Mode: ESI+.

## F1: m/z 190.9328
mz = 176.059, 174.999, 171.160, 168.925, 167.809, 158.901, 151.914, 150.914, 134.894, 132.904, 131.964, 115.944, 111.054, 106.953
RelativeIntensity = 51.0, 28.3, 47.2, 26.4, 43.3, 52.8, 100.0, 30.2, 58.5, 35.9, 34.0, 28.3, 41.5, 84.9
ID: Likely inorganic or metal-containing ion. A better scan would help confirm this. It comes off at 14.5 min. Energy setting: 15.

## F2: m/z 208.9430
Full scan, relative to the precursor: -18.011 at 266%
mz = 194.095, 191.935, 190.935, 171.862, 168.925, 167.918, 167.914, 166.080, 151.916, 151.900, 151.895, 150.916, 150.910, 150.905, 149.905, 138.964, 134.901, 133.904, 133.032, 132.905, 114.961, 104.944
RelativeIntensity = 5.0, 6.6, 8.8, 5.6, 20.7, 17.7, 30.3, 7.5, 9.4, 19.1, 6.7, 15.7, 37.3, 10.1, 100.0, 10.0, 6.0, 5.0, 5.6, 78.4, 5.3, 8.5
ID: Likely inorganic or metal-containing ion. It comes off at 14.6 min. Energy setting: 15.

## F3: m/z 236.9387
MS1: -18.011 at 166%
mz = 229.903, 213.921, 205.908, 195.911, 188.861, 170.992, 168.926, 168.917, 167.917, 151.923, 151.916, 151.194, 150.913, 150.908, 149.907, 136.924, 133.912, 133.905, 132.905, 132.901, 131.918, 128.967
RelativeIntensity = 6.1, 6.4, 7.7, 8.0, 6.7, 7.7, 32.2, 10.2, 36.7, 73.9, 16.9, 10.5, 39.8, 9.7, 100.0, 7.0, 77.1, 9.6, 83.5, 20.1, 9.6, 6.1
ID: Likely inorganic or metal-containing ion. It comes off at 14.6 min. Energy setting: 15.

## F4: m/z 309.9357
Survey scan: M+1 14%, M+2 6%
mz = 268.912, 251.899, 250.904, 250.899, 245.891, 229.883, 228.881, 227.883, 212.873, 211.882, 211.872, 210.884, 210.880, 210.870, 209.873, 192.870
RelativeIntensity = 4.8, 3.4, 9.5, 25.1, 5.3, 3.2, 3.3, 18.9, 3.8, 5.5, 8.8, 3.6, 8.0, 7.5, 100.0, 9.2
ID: Likely inorganic or metal-containing ion. It comes off at 14.6 min. Energy setting: 15.

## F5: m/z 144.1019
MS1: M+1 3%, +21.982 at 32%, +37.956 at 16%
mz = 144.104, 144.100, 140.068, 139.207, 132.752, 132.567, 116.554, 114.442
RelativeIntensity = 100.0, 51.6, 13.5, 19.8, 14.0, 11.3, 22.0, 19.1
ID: Tentative composition C7H14NO2+. A better scan would help confirm this. It comes off at 14.7 min. Energy setting: 15.

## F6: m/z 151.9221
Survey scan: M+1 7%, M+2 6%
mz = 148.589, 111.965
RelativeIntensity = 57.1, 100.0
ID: Likely inorganic or metal-containing ion. A better scan would help confirm this. It comes off at 14.7 min. Energy setting: 15.

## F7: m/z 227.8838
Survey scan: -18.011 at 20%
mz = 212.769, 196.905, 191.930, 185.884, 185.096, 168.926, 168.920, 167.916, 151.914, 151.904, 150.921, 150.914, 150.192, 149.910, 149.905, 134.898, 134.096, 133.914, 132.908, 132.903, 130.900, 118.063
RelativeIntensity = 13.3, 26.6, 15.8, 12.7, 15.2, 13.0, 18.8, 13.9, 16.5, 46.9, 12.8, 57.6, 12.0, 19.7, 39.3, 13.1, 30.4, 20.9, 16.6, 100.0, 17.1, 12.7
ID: Likely inorganic or metal-containing ion. A better scan would help confirm this. It comes off at 14.8 min. Energy setting: 15.

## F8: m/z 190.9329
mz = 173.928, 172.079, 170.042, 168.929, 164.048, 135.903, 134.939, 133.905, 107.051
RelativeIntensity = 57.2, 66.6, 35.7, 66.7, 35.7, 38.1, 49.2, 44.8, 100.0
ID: Likely inorganic or metal-containing ion. A better scan would help confirm this. It comes off at 14.9 min. Energy setting: 15.

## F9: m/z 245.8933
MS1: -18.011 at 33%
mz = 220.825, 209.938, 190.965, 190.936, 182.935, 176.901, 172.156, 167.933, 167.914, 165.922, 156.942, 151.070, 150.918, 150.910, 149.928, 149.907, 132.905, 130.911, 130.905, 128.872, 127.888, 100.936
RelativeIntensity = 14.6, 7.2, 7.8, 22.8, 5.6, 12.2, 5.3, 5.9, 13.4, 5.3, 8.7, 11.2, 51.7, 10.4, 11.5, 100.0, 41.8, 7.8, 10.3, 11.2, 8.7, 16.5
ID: Likely inorganic or metal-containing ion. A better scan would help confirm this. It comes off at 14.9 min. Energy setting: 15.

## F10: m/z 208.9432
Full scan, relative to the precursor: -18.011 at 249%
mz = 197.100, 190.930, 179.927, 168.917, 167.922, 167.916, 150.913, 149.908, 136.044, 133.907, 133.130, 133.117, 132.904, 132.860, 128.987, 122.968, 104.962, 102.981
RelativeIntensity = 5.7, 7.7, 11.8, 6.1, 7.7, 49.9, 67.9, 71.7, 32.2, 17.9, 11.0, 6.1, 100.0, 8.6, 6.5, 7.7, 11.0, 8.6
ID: Likely inorganic or metal-containing ion. It comes off at 14.9 min. Energy setting: 15.

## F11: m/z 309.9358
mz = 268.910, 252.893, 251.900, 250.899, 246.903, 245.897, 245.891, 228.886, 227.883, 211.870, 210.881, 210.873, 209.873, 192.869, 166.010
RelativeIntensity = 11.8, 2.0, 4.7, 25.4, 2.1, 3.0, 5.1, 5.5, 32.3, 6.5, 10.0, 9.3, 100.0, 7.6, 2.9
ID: Likely inorganic or metal-containing ion. It comes off at 15.0 min. Energy setting: 15.

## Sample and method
Instrument: Waters SYNAPT G2-S
